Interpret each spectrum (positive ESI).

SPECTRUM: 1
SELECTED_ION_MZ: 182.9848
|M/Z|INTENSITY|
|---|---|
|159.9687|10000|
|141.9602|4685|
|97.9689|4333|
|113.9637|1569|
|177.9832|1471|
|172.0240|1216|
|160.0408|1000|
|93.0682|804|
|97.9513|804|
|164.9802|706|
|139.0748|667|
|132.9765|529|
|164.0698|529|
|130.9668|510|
Reads as inorganic or metal-containing ion. (p = 0.80). RT = 1.0 min

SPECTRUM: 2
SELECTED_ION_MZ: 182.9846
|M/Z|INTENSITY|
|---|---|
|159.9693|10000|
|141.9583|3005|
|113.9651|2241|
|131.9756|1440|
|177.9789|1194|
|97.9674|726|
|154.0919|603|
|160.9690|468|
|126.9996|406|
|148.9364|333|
Reads as inorganic or metal-containing ion. (p = 0.80). RT = 1.2 min

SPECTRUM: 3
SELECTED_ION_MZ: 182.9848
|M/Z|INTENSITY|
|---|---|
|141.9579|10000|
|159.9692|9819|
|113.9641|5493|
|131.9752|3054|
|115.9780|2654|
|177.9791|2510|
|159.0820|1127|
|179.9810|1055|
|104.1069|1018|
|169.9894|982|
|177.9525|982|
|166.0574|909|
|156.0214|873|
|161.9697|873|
Reads as inorganic or metal-containing ion. (p = 0.80). RT = 0.5 min

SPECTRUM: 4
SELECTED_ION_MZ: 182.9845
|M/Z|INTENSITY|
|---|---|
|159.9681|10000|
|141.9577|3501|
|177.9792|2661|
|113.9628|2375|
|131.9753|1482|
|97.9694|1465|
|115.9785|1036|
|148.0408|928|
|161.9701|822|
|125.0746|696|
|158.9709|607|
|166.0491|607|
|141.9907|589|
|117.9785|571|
Reads as inorganic or metal-containing ion. (p = 0.80). RT = 0.6 min

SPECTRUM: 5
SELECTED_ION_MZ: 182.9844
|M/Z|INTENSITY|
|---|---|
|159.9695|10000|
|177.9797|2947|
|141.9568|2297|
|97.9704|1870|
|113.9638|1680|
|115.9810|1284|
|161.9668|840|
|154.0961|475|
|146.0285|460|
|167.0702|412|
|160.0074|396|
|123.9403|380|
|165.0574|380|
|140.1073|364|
Reads as inorganic or metal-containing ion. (p = 0.80). RT = 0.7 min

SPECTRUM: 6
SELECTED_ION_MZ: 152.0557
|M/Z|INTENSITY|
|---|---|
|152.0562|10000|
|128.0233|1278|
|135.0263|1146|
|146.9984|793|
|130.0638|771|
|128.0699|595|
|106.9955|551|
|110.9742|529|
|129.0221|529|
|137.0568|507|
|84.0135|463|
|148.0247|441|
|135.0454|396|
Ion formula probably C5H6N5O+. A better scan would help confirm this. RT = 0.7 min

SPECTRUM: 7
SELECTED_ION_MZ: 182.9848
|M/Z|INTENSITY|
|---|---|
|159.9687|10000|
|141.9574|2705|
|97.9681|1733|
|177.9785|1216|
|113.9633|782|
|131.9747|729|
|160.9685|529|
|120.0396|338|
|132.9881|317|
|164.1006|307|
Reads as inorganic or metal-containing ion. (p = 0.80). RT = 1.1 min

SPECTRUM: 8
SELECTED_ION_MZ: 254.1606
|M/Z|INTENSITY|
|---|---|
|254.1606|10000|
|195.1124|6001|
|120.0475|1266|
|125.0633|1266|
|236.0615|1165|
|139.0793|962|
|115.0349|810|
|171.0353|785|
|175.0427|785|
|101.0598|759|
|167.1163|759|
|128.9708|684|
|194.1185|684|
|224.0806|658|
Ion formula probably C11H20N5O2+. A better scan would help confirm this. RT = 0.8 min

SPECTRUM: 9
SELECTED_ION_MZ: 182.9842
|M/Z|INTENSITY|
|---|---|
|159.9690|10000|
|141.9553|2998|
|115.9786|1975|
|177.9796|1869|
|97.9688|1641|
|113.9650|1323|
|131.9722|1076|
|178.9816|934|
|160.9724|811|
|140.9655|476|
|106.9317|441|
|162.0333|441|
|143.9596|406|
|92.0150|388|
Reads as inorganic or metal-containing ion. (p = 0.80). RT = 1.2 min

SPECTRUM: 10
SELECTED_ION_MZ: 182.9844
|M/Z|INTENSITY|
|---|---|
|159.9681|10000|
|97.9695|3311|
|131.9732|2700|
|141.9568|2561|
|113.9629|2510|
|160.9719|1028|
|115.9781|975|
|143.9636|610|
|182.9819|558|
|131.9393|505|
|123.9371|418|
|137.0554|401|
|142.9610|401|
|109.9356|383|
Reads as inorganic or metal-containing ion. (p = 0.80). RT = 1.2 min

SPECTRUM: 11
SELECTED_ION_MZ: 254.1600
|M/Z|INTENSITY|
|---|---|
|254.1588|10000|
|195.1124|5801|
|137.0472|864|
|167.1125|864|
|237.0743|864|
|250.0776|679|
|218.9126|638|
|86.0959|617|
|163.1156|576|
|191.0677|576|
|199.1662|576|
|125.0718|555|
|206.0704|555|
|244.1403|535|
Low-mass fragments fit 86.0959 C5H12N+. RT = 0.7 min

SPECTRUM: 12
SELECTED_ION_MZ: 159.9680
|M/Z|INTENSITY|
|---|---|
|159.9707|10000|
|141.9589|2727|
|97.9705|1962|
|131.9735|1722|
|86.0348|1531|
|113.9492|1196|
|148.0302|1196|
Reads as inorganic or metal-containing ion. (p = 0.65). RT = 1.1 min

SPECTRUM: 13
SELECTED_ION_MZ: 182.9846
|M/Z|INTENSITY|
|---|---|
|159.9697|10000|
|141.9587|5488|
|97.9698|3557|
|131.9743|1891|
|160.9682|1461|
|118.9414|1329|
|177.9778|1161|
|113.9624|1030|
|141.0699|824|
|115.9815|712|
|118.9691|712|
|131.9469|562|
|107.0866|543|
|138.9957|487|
Reads as inorganic or metal-containing ion. (p = 0.80). RT = 1.1 min

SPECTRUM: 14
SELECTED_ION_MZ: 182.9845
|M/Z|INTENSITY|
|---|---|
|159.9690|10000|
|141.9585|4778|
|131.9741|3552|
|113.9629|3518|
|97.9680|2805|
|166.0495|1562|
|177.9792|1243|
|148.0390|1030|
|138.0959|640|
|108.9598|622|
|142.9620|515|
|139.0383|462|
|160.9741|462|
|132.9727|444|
Reads as inorganic or metal-containing ion. (p = 0.80). RT = 0.6 min

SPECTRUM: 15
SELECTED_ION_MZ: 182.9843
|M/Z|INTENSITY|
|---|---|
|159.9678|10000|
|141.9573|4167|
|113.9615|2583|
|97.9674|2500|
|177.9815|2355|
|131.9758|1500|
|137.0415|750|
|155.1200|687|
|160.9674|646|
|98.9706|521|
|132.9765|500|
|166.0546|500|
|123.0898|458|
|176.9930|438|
Reads as inorganic or metal-containing ion. (p = 0.80). RT = 1.1 min

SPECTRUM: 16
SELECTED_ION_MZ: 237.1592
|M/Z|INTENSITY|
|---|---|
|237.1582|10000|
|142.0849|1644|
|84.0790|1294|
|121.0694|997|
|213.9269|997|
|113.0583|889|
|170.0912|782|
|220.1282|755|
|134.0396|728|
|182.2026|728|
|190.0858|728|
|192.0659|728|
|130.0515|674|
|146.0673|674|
Ion formula C13H21N2O2+; adduct and structure open. A better scan would help confirm this. RT = 1.2 min

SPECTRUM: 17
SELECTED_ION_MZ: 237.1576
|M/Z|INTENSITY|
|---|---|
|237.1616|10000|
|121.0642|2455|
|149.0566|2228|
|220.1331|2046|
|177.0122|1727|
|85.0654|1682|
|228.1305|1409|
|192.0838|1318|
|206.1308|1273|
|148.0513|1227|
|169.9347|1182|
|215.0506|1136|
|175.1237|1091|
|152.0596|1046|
Low-mass fragments fit 85.0654 C5H9O+. RT = 1.2 min

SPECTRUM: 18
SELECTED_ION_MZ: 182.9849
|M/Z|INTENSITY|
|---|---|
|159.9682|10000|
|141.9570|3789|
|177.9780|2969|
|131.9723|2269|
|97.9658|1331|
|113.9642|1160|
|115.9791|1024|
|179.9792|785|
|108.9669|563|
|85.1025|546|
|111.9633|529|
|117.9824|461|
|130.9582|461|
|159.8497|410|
Reads as inorganic or metal-containing ion. (p = 0.80). RT = 1.1 min

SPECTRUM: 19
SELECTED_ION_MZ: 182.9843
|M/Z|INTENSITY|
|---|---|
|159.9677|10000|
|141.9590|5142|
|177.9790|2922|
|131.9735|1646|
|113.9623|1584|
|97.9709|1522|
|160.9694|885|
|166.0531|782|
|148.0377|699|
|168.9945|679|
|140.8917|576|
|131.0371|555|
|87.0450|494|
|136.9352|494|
Reads as inorganic or metal-containing ion. (p = 0.80). RT = 0.6 min

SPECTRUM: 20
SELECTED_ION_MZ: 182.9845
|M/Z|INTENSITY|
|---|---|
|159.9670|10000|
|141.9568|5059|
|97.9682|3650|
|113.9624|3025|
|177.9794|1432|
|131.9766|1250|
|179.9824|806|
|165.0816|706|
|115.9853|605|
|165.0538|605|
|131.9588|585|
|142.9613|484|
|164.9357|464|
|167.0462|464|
Reads as inorganic or metal-containing ion. (p = 0.80). RT = 1.1 min

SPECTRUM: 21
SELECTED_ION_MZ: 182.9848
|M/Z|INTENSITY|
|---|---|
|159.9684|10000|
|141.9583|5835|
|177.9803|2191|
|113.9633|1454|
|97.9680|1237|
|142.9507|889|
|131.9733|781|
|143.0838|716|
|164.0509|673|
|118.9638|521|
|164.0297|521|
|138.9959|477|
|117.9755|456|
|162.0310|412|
Reads as inorganic or metal-containing ion. (p = 0.80). RT = 1.2 min

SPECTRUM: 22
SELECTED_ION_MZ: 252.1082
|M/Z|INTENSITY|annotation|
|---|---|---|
|136.0623|10000|C5H6N5+|
|137.0466|1490|C7H7NO2+•|
|195.1125|1461||
|164.0276|1232||
|95.9850|1060||
|104.0490|917|C7H6N+|
|190.9945|917||
|91.0558|859||
|84.0816|831||
|236.0698|774||
|189.0651|745||
|236.0226|745||
|152.0448|717|C6H6N3O2+|
|164.9797|717||
Likely formula C10H13N5O3 ([M+H]+, ion C10H14N5O3+). (p = 0.87). RT = 0.6 min.
Candidates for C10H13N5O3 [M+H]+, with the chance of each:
cordycepin, Nc1ncnc2c1ncn2C1OC(CO)CC1O, p=25%
5'-deoxyadenosine, CC1OC(n2cnc3c(N)ncnc32)C(O)C1O, p=6%
not listed, p=69%

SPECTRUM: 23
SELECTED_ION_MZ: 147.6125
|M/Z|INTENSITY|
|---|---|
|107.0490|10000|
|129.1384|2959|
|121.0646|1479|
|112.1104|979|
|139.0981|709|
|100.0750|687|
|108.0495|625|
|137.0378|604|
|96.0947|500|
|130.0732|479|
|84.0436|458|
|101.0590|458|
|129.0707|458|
No confident match or formula. RT = 0.6 min

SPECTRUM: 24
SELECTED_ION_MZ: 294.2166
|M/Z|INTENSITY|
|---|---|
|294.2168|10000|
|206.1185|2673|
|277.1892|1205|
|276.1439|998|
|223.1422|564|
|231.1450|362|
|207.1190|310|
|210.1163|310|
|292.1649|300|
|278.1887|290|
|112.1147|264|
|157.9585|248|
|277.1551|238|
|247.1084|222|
Ion formula probably C16H28N3O2+. A better scan would help confirm this. RT = 0.6 min

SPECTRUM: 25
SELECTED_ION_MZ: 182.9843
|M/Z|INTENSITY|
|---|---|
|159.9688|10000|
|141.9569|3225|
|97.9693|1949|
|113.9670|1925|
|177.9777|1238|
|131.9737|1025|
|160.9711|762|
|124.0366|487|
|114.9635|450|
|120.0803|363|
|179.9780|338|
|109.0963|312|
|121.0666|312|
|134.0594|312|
Reads as inorganic or metal-containing ion. (p = 0.80). RT = 1.2 min

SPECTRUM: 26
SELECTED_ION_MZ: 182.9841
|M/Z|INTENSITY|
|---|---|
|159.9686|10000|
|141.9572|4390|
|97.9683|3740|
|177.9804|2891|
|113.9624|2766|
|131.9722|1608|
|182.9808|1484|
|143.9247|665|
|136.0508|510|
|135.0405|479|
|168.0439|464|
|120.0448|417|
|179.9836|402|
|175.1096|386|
Reads as inorganic or metal-containing ion. (p = 0.80). RT = 1.0 min

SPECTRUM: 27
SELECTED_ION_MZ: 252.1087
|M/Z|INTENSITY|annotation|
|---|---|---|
|136.0616|10000|C5H6N5+|
|252.1084|5752|C10H14N5O3+ (precursor)|
|117.0522|759||
|229.0133|453||
|137.0651|432||
|178.0765|358||
|227.1142|348||
|169.0598|327||
|202.0693|316||
|194.1056|306||
Likely formula C10H13N5O3 ([M+H]+, ion C10H14N5O3+). (p = 0.85). RT = 0.6 min.
Candidates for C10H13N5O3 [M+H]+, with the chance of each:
cordycepin, Nc1ncnc2c1ncn2C1OC(CO)CC1O, p=10%
Oxetanocin A, Nc1ncnc2c1ncn2C1OC(CO)C1CO, p=9%
Deoxyadenosine, Nc1ncnc2c1ncn2C1CC(O)C(CO)O1, p=5%
not listed, p=76%

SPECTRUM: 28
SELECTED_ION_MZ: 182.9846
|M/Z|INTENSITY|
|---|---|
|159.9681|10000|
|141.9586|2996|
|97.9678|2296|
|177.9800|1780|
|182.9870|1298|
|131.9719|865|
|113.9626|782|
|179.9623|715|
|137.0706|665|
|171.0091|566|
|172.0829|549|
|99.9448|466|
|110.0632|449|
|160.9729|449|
Reads as inorganic or metal-containing ion. (p = 0.80). RT = 1.0 min

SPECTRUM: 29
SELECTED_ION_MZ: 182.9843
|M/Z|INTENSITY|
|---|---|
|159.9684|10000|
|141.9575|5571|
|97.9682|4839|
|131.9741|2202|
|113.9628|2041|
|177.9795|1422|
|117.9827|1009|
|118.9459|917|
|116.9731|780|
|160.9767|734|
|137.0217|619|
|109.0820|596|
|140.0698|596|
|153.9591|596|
Reads as inorganic or metal-containing ion. (p = 0.80). RT = 1.2 min

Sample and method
Sample origin: Mus musculus
Instrument: Bruker impact HD (Q-TOF)
Material: feces
Time: embryonic day 17.5
Study: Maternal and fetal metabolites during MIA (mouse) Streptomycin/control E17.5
Tags: microbiome, fetomaternal, pregnancy, antibiotics
